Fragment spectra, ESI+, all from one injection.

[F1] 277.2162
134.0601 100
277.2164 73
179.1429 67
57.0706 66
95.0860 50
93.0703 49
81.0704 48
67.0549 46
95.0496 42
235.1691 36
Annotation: Ion formula C18H29O2+; adduct and structure open. (p = 1.00). RT = 9.3 min.
Peaks: m/z 57.0706 C4H9+; m/z 67.0549 C5H7+; m/z 81.0704 C6H9+; m/z 93.0703 C7H9+; m/z 95.0496 C6H7O+; m/z 95.0860 C7H11+; m/z 179.1429 C12H19O+ (C6H10O lost); m/z 235.1691 C15H23O2+ (C3H6 lost); m/z 277.2164 precursor

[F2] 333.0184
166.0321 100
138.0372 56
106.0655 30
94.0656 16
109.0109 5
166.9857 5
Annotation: Ranked ion formulas (unconfirmed): C14H9N2O6S+ 0.23. Small ions: 106.0655 C7H8N+, 94.0656 C6H8N+. RT = 9.3 min

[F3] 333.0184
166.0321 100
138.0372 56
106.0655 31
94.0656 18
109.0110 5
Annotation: Ranked ion formulas (unconfirmed): C14H9N2O6S+ 0.22. Small ions: 106.0655 C7H8N+, 94.0656 C6H8N+. RT = 9.4 min

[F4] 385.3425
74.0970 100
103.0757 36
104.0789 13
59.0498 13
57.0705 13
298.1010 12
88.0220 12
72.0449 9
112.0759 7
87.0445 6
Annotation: Ranked ion formulas (unconfirmed): C22H45N2O3+ 0.55. The first would be C22H44N2O3 as [M+H]+. If C22H45N2O3+: fragment formulas: 112.0759 C6H10NO+, 103.0757 C5H11O2+, 87.0445 C4H7O2+, 74.0970 C4H12N+, 72.0449 C3H6NO+, 59.0498 C3H7O+, 57.0705 C4H9+. RT = 9.4 min

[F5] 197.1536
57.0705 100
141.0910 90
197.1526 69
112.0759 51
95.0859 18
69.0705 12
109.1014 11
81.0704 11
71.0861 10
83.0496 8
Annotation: Precursor loses C4H8 to 141.0910. Small ions: 141.0910 C8H13O2+, 109.1014 C8H13+, 95.0859 C7H11+, 83.0496 C5H7O+, 81.0704 C6H9+, 71.0861 C5H11+, 69.0705 C5H9+. RT = 9.5 min

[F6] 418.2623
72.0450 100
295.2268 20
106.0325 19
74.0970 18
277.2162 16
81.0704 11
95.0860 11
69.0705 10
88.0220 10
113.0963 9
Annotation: Likely formula C21H39NO5S ([M+H]+, ion C21H40NO5S+). (p = 0.85). RT = 9.6 min.
Peaks: m/z 69.0705 C5H9+; m/z 72.0450 C3H6NO+; m/z 74.0970 C4H12N+; m/z 81.0704 C6H9+; m/z 88.0220 C3H6NS+; m/z 95.0860 C7H11+; m/z 106.0325 C3H8NOS+; m/z 113.0963 C7H13O+; m/z 277.2162 C18H29O2+; m/z 295.2268 C18H31O3+

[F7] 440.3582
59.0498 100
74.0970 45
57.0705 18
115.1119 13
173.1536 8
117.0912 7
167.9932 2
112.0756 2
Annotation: Small ions: 173.1536 C10H21O2+, 117.0912 C6H13O2+, 115.1119 C7H15O+, 74.0970 C4H12N+. RT = 9.6 min

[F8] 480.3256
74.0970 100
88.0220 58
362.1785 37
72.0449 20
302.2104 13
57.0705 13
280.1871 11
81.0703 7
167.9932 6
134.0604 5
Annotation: Ranked ion formulas (unconfirmed): C26H46N3O3S+ 0.38. Small ions: 81.0703 C6H9+, 74.0970 C4H12N+, 72.0449 C3H6NO+, 57.0705 C4H9+. RT = 9.6 min

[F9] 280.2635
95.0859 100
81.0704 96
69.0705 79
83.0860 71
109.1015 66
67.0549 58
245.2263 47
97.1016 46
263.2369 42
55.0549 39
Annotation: Ion formula C18H34NO+; adduct and structure open. (p = 1.00). RT = 9.6 min.
Peaks: m/z 55.0549 C4H7+; m/z 67.0549 C5H7+; m/z 69.0705 C5H9+; m/z 81.0704 C6H9+; m/z 83.0860 C6H11+; m/z 95.0859 C7H11+; m/z 97.1016 C7H13+; m/z 109.1015 C8H13+; m/z 245.2263 C18H29+ (H2O + NH3 lost); m/z 263.2369 C18H31O+ (NH3 lost)

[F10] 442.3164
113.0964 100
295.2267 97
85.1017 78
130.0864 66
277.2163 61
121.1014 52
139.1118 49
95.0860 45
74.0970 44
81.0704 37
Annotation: Tentative composition C24H44NO6+. (p = 0.84). RT = 9.6 min.
Peaks: m/z 74.0970 C4H12N+; m/z 81.0704 C6H9+; m/z 85.1017 C6H13+; m/z 95.0860 C7H11+; m/z 113.0964 C7H13O+; m/z 121.1014 C9H13+; m/z 130.0864 C6H12NO2+; m/z 139.1118 C9H15O+; m/z 277.2163 C18H29O2+; m/z 295.2267 C18H31O3+

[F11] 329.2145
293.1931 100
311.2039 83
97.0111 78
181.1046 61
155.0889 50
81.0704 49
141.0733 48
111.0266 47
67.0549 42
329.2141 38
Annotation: Tentative composition C18H33O3S+. (p = 0.76). RT = 9.6 min.
Peaks: m/z 67.0549 C5H7+; m/z 81.0704 C6H9+; m/z 97.0111 C5H5S+; m/z 111.0266 C6H7S+; m/z 141.0733 C8H13S+; m/z 155.0889 C9H15S+; m/z 181.1046 C11H17S+; m/z 311.2039 C18H31O2S+ (H2O lost); m/z 329.2141 precursor

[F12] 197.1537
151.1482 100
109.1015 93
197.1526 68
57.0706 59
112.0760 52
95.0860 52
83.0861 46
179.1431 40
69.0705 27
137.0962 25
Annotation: Precursor loses H2O to 179.1431, CH2O2 to 151.1482. Small ions: 151.1482 C11H19+, 137.0962 C9H13O+, 109.1015 C8H13+, 95.0860 C7H11+, 83.0861 C6H11+, 69.0705 C5H9+. RT = 9.7 min

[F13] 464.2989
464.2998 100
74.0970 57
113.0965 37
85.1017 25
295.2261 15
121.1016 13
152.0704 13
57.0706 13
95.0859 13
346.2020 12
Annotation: Tentative composition C24H43NNaO6+. Another ion of the same compound would help confirm this. (p = 0.79). RT = 9.7 min.
Peaks: m/z 57.0706 C4H9+; m/z 74.0970 C4H12N+; m/z 85.1017 C6H13+; m/z 95.0859 C7H11+; m/z 113.0965 C7H13O+; m/z 121.1016 C9H13+; m/z 152.0704 C8H10NO2+; m/z 295.2261 C16H32NaO3+; m/z 464.2998 precursor

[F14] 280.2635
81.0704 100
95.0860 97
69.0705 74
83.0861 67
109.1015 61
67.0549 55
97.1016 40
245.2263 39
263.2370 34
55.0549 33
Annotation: Ion formula C18H34NO+; adduct and structure open. Class: Fatty Acyls. (p = 1.00). RT = 9.7 min.
Peaks: m/z 55.0549 C4H7+; m/z 67.0549 C5H7+; m/z 69.0705 C5H9+; m/z 81.0704 C6H9+; m/z 83.0861 C6H11+; m/z 95.0860 C7H11+; m/z 97.1016 C7H13+; m/z 109.1015 C8H13+; m/z 245.2263 C18H29+ (H2O + NH3 lost); m/z 263.2370 C18H31O+ (NH3 lost)

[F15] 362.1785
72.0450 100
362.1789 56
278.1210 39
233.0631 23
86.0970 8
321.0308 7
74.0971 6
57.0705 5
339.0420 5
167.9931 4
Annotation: Ranked ion formulas (unconfirmed): C20H28NO3S+ 0.57. The first would be C20H27NO3S as [M+H]+. If C20H28NO3S+: main product ions: 278.1210 C15H20NO2S+, 233.0631 C13H13O2S+, 86.0970 C5H12N+, 74.0971 C4H12N+, 72.0450 C3H6NO+, 57.0705 C4H9+. RT = 9.7 min

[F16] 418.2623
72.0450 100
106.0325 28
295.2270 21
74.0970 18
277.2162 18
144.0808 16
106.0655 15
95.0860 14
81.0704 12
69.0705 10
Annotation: Likely formula C21H39NO5S ([M+H]+, ion C21H40NO5S+). (p = 0.85). RT = 9.7 min.
Peaks: m/z 69.0705 C5H9+; m/z 72.0450 C3H6NO+; m/z 74.0970 C4H12N+; m/z 81.0704 C6H9+; m/z 95.0860 C7H11+; m/z 106.0325 C3H8NOS+; m/z 106.0655 C7H8N+; m/z 144.0808 C10H10N+; m/z 277.2162 C18H29O2+; m/z 295.2270 C18H31O3+

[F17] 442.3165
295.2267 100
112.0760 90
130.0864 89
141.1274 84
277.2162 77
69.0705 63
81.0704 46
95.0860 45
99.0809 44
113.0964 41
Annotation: Tentative composition C24H44NO6+. (p = 0.84). RT = 9.8 min.
Peaks: m/z 69.0705 C5H9+; m/z 81.0704 C6H9+; m/z 95.0860 C7H11+; m/z 99.0809 C6H11O+; m/z 112.0760 C6H10NO+; m/z 113.0964 C7H13O+; m/z 130.0864 C6H12NO2+; m/z 141.1274 C9H17O+; m/z 277.2162 C18H29O2+; m/z 295.2267 C18H31O3+

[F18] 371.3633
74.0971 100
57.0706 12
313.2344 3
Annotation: Tentative composition C22H47N2O2+. (p = 0.86). RT = 9.8 min.
Peaks: m/z 57.0706 C4H9+; m/z 74.0971 C4H12N+

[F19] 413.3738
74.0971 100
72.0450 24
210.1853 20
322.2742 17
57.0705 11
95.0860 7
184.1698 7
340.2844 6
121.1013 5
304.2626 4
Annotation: Ranked ion formulas (unconfirmed): C24H49N2O3+ 0.72. The first would be C24H48N2O3 as [M+H]+. If C24H49N2O3+: fragments: 210.1853 C13H24NO+, 184.1698 C11H22NO+, 121.1013 C9H13+, 95.0860 C7H11+, 74.0971 C4H12N+, 72.0450 C3H6NO+, 57.0705 C4H9+. RT = 9.8 min

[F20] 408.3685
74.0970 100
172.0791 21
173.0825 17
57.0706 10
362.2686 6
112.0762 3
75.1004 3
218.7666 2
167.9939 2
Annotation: Tentative composition C22H50NO5+. The call may need more than this one scan. (p = 0.69). RT = 9.8 min.
Peaks: m/z 57.0706 C4H9+

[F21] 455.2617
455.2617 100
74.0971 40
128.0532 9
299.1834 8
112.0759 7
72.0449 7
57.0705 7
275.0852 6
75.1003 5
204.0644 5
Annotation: Tentative composition C22H40NaO8+. Another ion of the same compound would help confirm this. RT = 9.8 min

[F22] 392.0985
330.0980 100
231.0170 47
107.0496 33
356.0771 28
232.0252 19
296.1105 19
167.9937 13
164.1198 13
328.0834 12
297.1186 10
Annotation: Ranked ion formulas (unconfirmed): C18H18NO9+ 0.33; C13H23NNaO9S+ 0.16. Precursor loses CH2O2 + H2O to 328.0834. Small ions: 107.0496 C7H7O+. RT = 9.9 min

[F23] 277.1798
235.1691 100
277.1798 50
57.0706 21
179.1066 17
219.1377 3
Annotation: Tentatively (2,6-ditert-butyl-4-formylphenyl) acetate, CC(=O)Oc1c(C(C)(C)C)cc(C=O)cc1C(C)(C)C or a related isomer (C17H24O3, [M+H]+). (p = 0.51). RT = 10.0 min.
Ranked candidates for C17H24O3 [M+H]+: (2,6-ditert-butyl-4-formylphenyl) acetate, CC(=O)Oc1c(C(C)(C)C)cc(C=O)cc1C(C)(C)C, p=11%; (2,4-ditert-butyl-6-formylphenyl) acetate, CC(=O)Oc1c(C=O)cc(C(C)(C)C)cc1C(C)(C)C, p=5%; (3,6-ditert-butyl-2-formylphenyl) acetate, CC(=O)Oc1c(C(C)(C)C)ccc(C(C)(C)C)c1C=O, p=3%; CC(=O)OC=C1C=C(C(C)(C)C)C(=O)C(C(C)(C)C)=C1, p=3%; not listed, p=78%
Peaks: m/z 57.0706 C4H9+; m/z 179.1066 C11H15O2+ (C6H10O lost); m/z 235.1691 C15H23O2+ (C2H2O lost); m/z 277.1798 precursor

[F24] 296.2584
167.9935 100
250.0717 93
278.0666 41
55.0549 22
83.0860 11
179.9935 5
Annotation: Tentative composition C18H34NO2+. Some main peaks are unassigned, so the spectrum may be mixed. RT = 10.0 min

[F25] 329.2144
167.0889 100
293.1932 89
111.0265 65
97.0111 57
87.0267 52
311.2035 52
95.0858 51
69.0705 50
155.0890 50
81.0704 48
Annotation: Tentative composition C18H33O3S+. (p = 0.64). RT = 10.0 min.
Peaks: m/z 69.0705 C5H9+; m/z 81.0704 C6H9+; m/z 87.0267 C4H7S+; m/z 95.0858 C7H11+; m/z 97.0111 C5H5S+; m/z 111.0265 C6H7S+; m/z 155.0890 C9H15S+; m/z 167.0889 C10H15S+; m/z 293.1932 C18H29OS+ (2 H2O lost)

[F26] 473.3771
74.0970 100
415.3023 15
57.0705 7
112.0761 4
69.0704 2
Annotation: Ranked ion formulas (unconfirmed): C26H53N2O3S+ 0.40. Small ions: 74.0970 C4H12N+, 57.0705 C4H9+. RT = 10.0 min

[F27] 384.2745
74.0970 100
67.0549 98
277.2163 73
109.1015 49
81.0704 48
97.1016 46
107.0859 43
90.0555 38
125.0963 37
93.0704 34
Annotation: Likely formula C21H37NO5 ([M+H]+, ion C21H38NO5+). (p = 0.72). RT = 10.1 min.
Peaks: m/z 67.0549 C5H7+; m/z 74.0970 C4H12N+; m/z 81.0704 C6H9+; m/z 90.0555 C3H8NO2+; m/z 93.0704 C7H9+; m/z 97.1016 C7H13+; m/z 107.0859 C8H11+; m/z 109.1015 C8H13+; m/z 125.0963 C8H13O+; m/z 277.2163 C18H29O2+

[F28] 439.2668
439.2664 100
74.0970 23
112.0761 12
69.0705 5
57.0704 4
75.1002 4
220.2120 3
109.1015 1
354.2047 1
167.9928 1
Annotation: Ion formula C22H40NaO7+; adduct and structure open. Another ion of the same compound would help confirm this. RT = 10.1 min

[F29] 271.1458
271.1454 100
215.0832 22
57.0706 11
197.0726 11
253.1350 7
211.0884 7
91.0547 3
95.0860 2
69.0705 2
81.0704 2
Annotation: Likely formula C14H23O3P ([M+H]+, ion C14H24O3P+). (p = 0.82). RT = 10.1 min.
Peaks: m/z 57.0706 C4H9+; m/z 69.0705 C5H9+; m/z 81.0704 C6H9+; m/z 91.0547 C7H7+; m/z 95.0860 C7H11+; m/z 215.0832 C10H16O3P+ (C4H8 lost); m/z 271.1454 precursor

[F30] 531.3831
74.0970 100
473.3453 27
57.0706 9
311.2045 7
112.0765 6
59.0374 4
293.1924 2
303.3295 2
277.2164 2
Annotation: Small ions: 112.0765 C6H10NO+, 74.0970 C4H12N+. RT = 10.1 min

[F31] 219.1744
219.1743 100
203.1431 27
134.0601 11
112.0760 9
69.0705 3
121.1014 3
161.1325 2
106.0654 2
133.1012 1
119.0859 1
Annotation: Tentative composition C15H23O+. (p = 0.85). RT = 10.3 min.
Peaks: m/z 69.0705 C5H9+; m/z 119.0859 C9H11+; m/z 121.1014 C9H13+ (C6H10O lost); m/z 133.1012 C10H13+ (C5H10O lost); m/z 161.1325 C12H17+ (C3H6O lost); m/z 203.1431 C14H19O+ (CH4 lost); m/z 219.1743 precursor

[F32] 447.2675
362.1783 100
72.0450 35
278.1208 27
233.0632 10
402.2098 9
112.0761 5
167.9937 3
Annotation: Small ions: 112.0761 C6H10NO+, 72.0450 C3H6NO+. RT = 10.3 min

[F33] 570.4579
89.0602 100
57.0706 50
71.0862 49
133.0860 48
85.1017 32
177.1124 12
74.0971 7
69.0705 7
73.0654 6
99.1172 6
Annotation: Tentatively CCCCCCCCCCCCCOCCOCCOCCOCCOCCOCCOCCOCCO or a related isomer (C29H60O9, [M+NH4]+). Class: Organooxygen compounds. (p = 0.52). RT = 10.4 min.
Ranked candidates for C29H60O9 [M+NH4]+: CCCCCCCCCCCCCOCCOCCOCCOCCOCCOCCOCCOCCO, p=41%; CC(C)CCCCCCCCCCOCCOCCOCCOCCOCCOCCOCCOCCO, p=10%; not listed, p=49%
Peaks: m/z 57.0706 C4H9+; m/z 69.0705 C5H9+; m/z 71.0862 C5H11+; m/z 73.0654 C4H9O+; m/z 85.1017 C6H13+; m/z 89.0602 C4H9O2+; m/z 99.1172 C7H15+; m/z 133.0860 C6H13O3+; m/z 177.1124 C8H17O4+

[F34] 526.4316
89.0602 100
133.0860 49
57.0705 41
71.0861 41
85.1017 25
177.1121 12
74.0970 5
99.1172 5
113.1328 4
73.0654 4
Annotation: Tentatively CCCCCCCCCCCCCOCCOCCOCCOCCOCCOCCOCCO or a related isomer (C27H56O8, [M+NH4]+). (p = 0.69). RT = 10.5 min.
Ranked candidates for C27H56O8 [M+NH4]+: CCCCCCCCCCCCCOCCOCCOCCOCCOCCOCCOCCO, p=69%; CC(C)CCCCCCCCCCOCCOCCOCCOCCOCCOCCOCCO, p=4%; not listed, p=27%
Peaks: m/z 57.0705 C4H9+; m/z 71.0861 C5H11+; m/z 85.1017 C6H13+; m/z 99.1172 C7H15+

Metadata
Mass spectrometer: Q Exactive HF
Preparation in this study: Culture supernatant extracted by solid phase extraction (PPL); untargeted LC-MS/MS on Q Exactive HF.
This injection: extract: solid phase extraction (PPL); material: culture supernatant
Study: Iron Oxidizing Bacteria Exo-Metabolomics
